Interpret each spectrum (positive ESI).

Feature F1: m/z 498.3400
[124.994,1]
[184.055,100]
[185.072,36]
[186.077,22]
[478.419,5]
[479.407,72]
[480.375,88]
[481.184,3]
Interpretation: Best ion formula, uncertain: C27H48NO7+. A better scan would help confirm this. Much of the strong signal is not assigned to this ion. It comes off at 7.3 min.

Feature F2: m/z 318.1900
[95.114,7]
[97.128,13]
[99.070,22]
[101.081,8]
[109.101,6] "C8H13+"
[111.106,5]
[113.072,11]
[115.078,8]
[123.111,7]
[157.050,39]
[169.094,12]
[243.137,10]
[283.277,9]
[301.187,100]
Interpretation: The ion is C15H28NO6+. A better scan would help confirm this. (p = 0.96). It comes off at 7.3 min.

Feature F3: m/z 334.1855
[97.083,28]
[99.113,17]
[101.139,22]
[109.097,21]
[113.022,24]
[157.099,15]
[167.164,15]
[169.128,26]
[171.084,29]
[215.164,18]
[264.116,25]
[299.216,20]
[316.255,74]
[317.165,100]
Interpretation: The ion is C15H28NO7+. A better scan would help confirm this. It comes off at 7.3 min.

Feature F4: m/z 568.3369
[323.295,1]
[395.203,1]
[437.241,1]
[438.183,2]
[478.169,1]
[507.389,2]
[508.601,5]
[509.289,100] "C25H45NNaO6P+•"
[510.449,2]
[532.434,1]
[533.340,3]
[549.413,5]
[550.430,11]
[551.384,19]
Interpretation: C28H52NNaO7P+; most likely C28H52NO7P as [M+Na]+. No structure assigned. Likely class: Glycerophospholipids. A better scan would help confirm this. (p = 0.72). It comes off at 7.3 min.

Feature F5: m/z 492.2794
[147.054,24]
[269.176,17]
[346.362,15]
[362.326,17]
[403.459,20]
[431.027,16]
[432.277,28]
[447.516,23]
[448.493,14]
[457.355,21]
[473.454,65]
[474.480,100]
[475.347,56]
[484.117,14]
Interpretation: The ion is C23H42NO10+. A better scan would help confirm this. It comes off at 7.4 min.

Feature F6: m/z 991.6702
[478.404,16] "C33H52NO+"
[496.384,100]
[497.082,3]
[510.442,7]
[599.507,41]
[932.742,1]
Interpretation: The ion is C48H101N2O14P2+. A better scan would help confirm this. (p = 0.96). It comes off at 7.5 min.

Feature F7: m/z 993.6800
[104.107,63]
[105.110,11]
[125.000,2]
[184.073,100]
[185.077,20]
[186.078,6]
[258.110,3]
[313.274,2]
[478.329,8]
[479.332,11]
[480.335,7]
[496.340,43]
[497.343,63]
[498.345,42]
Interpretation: Best ion formula, uncertain: C48H101N2O14P2+. What was isolated is the M+2 isotope of that ion. (p = 0.59). It comes off at 7.6 min.

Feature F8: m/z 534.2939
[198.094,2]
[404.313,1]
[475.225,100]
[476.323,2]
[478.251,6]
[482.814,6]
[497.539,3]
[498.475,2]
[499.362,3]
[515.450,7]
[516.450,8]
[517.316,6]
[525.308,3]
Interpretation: The ion is C24H50KNO7P+. A better scan would help confirm this. It comes off at 7.7 min.

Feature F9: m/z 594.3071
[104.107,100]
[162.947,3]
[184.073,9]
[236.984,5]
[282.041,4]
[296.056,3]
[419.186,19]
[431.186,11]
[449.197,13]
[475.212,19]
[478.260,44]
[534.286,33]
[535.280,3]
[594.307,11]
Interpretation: Neutral losses: C2H4O2 to 534.286. Fragments with one fitting formula: 104.107 C5H14NO+. Formula: undetermined. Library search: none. It comes off at 7.7 min.

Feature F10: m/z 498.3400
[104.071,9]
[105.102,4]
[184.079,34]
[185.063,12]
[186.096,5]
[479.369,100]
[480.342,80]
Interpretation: Best ion formula, uncertain: C27H48NO7+. A better scan would help confirm this. Much of the strong signal is not assigned to this ion. It comes off at 7.7 min.

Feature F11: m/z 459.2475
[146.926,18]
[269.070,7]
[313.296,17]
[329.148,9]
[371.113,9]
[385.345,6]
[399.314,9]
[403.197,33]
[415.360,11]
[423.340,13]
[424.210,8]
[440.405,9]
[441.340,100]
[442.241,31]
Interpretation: Best ion formula, uncertain: C21H41NaO7P+. A better scan would help confirm this. It comes off at 7.7 min.

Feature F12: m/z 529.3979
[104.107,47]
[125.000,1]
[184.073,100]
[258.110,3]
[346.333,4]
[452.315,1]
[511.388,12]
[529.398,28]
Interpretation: Neutral losses: H2O to 511.388. Candidate ion formulas, none certain: C32H53N2O4+ (score 0.76, explains 89%); C25H58N2O7P+ (score 0.22, explains 100%). If right, neutral C32H52N2O4, [M+H]+. If C32H53N2O4+: peaks explained: 511.388 C32H51N2O3+, 104.107 C5H14NO+. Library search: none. It comes off at 7.8 min.

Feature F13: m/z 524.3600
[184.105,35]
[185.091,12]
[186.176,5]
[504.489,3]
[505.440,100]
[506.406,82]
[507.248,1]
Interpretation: Best ion formula, uncertain: C26H53NO7P+. What was isolated is the M+2 isotope of that ion. It comes off at 7.8 min.

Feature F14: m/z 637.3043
[147.117,2]
[239.047,2]
[295.109,1]
[337.024,8] "C11H15O8P2+"
[393.086,18] "C15H23O8P2+"
[394.090,1]
[469.118,5] "C21H27O8P2+"
[525.180,41] "C25H35O8P2+"
[526.184,5]
[581.242,100] "C29H43O8P2+ (C4H8 lost)"
[582.246,14]
[637.305,14] "C33H51O8P2+ (precursor)"
Interpretation: Best ion formula, uncertain: C33H51O8P2+. (p = 0.58). It comes off at 7.9 min.
Chance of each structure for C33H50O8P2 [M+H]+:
CC(C)(C)c1ccc(OP2(=O)OCC3(CO2)COP(=O)(Oc2ccc(C(C)(C)C)cc2C(C)(C)C)OC3)c(C(C)(C)C)c1: 0.47
something else: 0.53

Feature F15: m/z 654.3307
[181.026,10] "C5H10O5P+"
[184.073,32] "C5H15NO4P+"
[230.094,9] "C10H17NO3P+"
[283.109,7] "C14H20O4P+"
[313.120,17] "C15H22O5P+"
[338.187,3]
[368.198,4]
[369.182,81] "C19H30O5P+"
[525.179,7] "C25H35O8P2+"
[542.207,29] "C25H38NO8P2+"
[581.242,30] "C29H43O8P2+ (C4H11N lost)"
[598.269,100] "C29H46NO8P2+ (C4H8 lost)"
[637.305,48] "C33H51O8P2+ (NH3 lost)"
[654.331,92] "C33H54NO8P2+ (precursor)"
Interpretation: Best ion formula, uncertain: C33H54NO8P2+. A better scan would help confirm this. (p = 0.78). It comes off at 7.9 min.

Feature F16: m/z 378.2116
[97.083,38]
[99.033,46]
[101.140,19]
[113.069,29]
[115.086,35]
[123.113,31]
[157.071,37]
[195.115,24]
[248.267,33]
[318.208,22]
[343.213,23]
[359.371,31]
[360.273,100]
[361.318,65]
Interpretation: Fragments with one fitting formula: 115.086 C5H11N2O+. Formula: undetermined. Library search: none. It comes off at 7.9 min.

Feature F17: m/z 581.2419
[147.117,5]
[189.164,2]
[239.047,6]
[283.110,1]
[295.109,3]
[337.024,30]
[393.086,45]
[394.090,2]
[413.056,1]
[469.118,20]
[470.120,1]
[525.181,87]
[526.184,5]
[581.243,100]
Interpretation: Neutral losses: C4H8 to 525.181. Fragments with one fitting formula: 147.117 C11H15+. Formula: undetermined. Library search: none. It comes off at 8.0 min.

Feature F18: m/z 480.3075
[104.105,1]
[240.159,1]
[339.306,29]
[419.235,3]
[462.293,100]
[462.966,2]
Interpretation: Best ion formula, uncertain: C23H47NO7P+. A better scan would help confirm this. It comes off at 8.0 min.

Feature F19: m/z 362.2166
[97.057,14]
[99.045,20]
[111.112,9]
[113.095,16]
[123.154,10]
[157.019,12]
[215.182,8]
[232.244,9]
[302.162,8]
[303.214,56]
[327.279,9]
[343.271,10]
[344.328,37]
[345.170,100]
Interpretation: The ion is C17H32NO7+. A better scan would help confirm this. It comes off at 8.2 min.

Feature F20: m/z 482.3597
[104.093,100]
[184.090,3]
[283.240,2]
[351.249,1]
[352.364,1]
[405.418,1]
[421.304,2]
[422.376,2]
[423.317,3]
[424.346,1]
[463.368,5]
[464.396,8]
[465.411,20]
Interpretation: The ion is C24H53NO6P+. A better scan would help confirm this. Much of the strong signal is not assigned to this ion. It comes off at 8.3 min.

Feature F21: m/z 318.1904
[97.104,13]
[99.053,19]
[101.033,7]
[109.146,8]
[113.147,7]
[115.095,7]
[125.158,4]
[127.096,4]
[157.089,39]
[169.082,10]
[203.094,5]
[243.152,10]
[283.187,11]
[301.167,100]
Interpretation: Best ion formula, uncertain: C15H28NO6+. A better scan would help confirm this. It comes off at 8.4 min.

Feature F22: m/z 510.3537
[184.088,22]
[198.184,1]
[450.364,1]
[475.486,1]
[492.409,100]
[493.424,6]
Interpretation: Best ion formula, uncertain: C25H53NO7P+. A better scan would help confirm this. Much of the strong signal is not assigned to this ion. It comes off at 8.5 min.

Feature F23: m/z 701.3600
[189.031,5] "C7H10O4P+"
[241.062,13] "C11H14O4P+"
[245.094,22] "C11H18O4P+"
[297.125,1]
[301.156,3]
[315.136,2]
[345.146,2]
[371.198,4]
[401.208,100] "C20H34O6P+"
[701.358,7] "C35H59O10P2+ (precursor)"
Interpretation: Best ion formula, uncertain: C35H59O10P2+. (p = 0.75). It comes off at 8.5 min.

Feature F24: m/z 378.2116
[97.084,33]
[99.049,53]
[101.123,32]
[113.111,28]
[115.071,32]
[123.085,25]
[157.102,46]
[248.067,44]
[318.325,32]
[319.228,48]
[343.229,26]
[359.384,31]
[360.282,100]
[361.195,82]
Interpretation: Best ion formula, uncertain: C17H32NO8+. A better scan would help confirm this. Much of the strong signal is not assigned to this ion. It comes off at 8.6 min.

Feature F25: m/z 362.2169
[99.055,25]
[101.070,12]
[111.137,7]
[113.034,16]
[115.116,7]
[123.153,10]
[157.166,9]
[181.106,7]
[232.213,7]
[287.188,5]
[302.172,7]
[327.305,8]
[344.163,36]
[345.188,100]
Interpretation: The ion is C17H32NO7+. A better scan would help confirm this. It comes off at 8.6 min.

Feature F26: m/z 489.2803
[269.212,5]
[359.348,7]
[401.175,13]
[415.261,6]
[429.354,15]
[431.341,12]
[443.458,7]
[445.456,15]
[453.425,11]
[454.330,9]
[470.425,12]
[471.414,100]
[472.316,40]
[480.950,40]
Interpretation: Best ion formula, uncertain: C26H42NaO7+. A better scan would help confirm this. Much of the strong signal is not assigned to this ion. It comes off at 8.7 min.

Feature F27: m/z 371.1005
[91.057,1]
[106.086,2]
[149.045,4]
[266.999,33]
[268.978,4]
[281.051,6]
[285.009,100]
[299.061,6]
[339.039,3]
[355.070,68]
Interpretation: Likely siloxane background ion. A better scan would help confirm this. (p = 0.93). It comes off at 8.7 min.

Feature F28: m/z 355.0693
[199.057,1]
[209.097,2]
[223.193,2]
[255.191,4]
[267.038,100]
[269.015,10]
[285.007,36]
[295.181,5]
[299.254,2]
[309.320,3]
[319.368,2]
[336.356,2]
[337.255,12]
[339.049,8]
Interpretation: Likely siloxane background ion. A better scan would help confirm this. (p = 0.93). It comes off at 8.7 min.

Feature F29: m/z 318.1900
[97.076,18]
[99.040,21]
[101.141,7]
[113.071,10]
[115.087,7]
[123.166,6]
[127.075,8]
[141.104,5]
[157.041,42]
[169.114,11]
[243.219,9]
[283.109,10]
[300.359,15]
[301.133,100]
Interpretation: The ion is C15H28NO6+. A better scan would help confirm this. Much of the strong signal is not assigned to this ion. It comes off at 8.9 min.

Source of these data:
Sample origin: Homo sapiens
Instrument: LTQ Velos ETD
Material: blood plasma
Method: LC-MS/MS lipidomics positive mode
Clinical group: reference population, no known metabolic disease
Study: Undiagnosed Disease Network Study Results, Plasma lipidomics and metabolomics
